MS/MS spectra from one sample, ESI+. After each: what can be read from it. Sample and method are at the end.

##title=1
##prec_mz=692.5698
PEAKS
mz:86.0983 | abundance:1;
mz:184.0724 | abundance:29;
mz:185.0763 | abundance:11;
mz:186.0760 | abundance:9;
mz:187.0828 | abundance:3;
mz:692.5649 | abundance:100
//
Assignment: Candidate ion formulas, none certain: C37H79N3O6P+ 0.08. RT = 5.6 min

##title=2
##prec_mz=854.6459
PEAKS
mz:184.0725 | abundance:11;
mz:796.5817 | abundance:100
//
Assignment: [2M+NH4]+ of C26H42O4; a weak lead is Diisononyl phthalate, CC(C)CCCCCCOC(=O)c1ccccc1C(=O)OCCCCCCC(C)C or something close to it. This ion alone may not settle the call. RT = 6.7 min.
Peak assignments: 184.0725 C9H12O4+•; 796.5817 C49H80O8+•

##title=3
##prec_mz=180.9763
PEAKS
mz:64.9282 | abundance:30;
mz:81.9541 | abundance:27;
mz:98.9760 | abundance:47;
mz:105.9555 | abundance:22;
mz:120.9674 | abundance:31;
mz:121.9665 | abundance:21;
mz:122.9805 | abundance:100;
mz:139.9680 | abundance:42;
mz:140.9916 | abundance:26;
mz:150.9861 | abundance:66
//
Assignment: Likely inorganic or metal-containing ion. RT = 17.3 min

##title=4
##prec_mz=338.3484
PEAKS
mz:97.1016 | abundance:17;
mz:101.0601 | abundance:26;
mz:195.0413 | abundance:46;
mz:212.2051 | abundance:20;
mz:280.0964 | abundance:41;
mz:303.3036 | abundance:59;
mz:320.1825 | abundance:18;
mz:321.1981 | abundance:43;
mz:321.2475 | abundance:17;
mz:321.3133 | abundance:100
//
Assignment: Small ions: 97.1016 C7H13+. RT = 10.9 min

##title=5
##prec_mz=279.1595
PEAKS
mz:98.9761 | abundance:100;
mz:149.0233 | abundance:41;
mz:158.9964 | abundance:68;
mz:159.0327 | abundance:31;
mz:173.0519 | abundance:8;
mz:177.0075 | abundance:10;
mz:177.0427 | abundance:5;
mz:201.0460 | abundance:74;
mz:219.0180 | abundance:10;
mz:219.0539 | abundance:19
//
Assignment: Likely calcium adduct ion: CaC10H27N2O4+. RT = 18.2 min

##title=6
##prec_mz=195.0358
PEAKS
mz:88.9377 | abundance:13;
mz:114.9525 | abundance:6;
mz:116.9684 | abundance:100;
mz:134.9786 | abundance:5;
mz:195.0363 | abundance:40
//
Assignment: Likely inorganic or metal-containing ion. RT = 17.4 min

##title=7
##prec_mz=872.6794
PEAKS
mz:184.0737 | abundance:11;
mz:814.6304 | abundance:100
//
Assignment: Ion formula probably C49H95NO9P+. This ion alone may not settle the call. RT = 7.6 min.
Peak assignments: 184.0737 C5H15NO4P+; 814.6304 C46H89NO8P+ (C3H6O lost)

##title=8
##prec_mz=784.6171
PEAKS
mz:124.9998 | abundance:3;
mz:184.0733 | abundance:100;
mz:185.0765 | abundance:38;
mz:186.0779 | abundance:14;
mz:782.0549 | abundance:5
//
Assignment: Ion formula C45H87NO7P+; adduct and structure open. Likely class: Glycerophospholipids. This scan alone may not settle the call. RT = 6.3 min.
Peak assignments: 184.0733 C5H15NO4P+

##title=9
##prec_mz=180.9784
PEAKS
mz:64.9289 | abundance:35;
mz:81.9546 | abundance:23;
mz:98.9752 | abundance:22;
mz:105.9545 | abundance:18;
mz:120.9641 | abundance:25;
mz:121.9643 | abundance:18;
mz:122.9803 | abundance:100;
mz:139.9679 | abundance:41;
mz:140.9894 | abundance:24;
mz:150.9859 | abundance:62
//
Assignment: Likely inorganic or metal-containing ion. RT = 13.1 min

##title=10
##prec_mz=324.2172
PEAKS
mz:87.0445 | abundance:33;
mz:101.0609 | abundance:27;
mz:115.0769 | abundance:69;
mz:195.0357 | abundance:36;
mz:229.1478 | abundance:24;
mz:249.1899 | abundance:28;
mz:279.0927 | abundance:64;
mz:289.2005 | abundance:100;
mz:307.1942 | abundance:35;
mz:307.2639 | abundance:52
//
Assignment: Small ions: 101.0609 C5H9O2+, 87.0445 C4H7O2+. RT = 13.4 min

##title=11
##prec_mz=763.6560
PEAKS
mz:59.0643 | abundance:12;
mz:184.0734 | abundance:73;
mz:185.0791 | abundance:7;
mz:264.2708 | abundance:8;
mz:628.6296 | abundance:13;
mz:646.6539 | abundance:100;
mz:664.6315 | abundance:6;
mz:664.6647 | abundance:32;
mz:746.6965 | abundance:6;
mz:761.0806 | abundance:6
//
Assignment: Ion formula probably C43H90N2O6P+. What was isolated is the M+2 isotope of that ion. RT = 9.1 min

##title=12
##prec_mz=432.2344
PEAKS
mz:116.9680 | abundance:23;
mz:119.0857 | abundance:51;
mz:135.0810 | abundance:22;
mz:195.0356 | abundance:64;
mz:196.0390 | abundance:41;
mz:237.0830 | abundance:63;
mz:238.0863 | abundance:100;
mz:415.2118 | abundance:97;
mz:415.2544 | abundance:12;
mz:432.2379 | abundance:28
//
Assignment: Precursor loses NH3 to 415.2118. Small ions: 119.0857 C9H11+. Candidate ion formulas, none certain: C20H38N3O3S2+ 0.33. RT = 13.7 min

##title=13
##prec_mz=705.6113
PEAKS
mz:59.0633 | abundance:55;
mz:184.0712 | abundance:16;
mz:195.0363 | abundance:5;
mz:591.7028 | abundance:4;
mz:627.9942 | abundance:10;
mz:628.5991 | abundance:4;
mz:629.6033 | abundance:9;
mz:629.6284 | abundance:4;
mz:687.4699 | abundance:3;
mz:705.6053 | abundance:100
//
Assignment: Ion formula probably C43H81N2O5+. This ion alone may not settle the call. RT = 8.2 min

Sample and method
Sample origin: Homo sapiens
This injection: method: positive mode; material: serum; time: 3 months; clinical group: no significant arthralgia, stayed on therapy; treatment: aromatase inhibitor therapy
Data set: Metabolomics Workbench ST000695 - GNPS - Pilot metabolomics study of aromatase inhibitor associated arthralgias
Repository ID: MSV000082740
